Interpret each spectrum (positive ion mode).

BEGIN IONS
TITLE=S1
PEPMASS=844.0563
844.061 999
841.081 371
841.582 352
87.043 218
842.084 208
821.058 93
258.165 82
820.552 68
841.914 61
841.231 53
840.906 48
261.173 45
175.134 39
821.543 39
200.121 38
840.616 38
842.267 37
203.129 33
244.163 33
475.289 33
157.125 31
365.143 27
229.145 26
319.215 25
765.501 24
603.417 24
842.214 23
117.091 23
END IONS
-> Small ions: 87.043 C4H7O2+. tR 551 s.

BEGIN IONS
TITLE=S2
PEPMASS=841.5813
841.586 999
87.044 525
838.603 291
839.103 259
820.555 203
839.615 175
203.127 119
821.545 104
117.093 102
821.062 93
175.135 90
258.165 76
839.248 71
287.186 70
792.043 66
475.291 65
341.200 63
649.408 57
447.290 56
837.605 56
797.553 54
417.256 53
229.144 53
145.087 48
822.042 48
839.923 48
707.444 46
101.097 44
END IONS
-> Small ions: 145.087 C7H13O3+, 101.097 C6H13O+, 87.044 C4H7O2+. tR 552 s.

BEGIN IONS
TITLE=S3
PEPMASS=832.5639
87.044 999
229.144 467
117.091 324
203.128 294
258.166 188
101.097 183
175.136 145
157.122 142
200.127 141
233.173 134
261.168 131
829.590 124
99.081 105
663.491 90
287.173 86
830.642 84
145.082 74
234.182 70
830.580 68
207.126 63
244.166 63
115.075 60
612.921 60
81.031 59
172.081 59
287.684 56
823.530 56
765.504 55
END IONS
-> Small ions: 101.097 C6H13O+, 99.081 C6H11O+, 87.044 C4H7O2+. tR 553 s.

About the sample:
Source: Homo sapiens
Mass spectrometer: maXis
Material: feces
Title: Danone fermentation study
